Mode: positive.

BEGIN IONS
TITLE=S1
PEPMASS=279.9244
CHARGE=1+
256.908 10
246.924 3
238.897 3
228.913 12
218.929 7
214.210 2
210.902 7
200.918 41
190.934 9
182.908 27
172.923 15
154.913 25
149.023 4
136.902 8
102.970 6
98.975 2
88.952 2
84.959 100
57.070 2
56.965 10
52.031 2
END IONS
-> Likely inorganic or metal-containing ion. Confidence 0.80. Eluted at 49 s. CE 35.

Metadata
Organism: Homo sapiens
Acquired on: Thermo Orbitrap Fusion Lumos Tribrid
Study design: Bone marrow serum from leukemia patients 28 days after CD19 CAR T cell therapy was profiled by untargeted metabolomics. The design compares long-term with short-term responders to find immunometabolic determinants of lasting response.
Method: reversed-phase positive
Material: bone marrow serum
Time: day 28 after CAR T infusion
Treatment: CD19 CAR T cell therapy
Clinical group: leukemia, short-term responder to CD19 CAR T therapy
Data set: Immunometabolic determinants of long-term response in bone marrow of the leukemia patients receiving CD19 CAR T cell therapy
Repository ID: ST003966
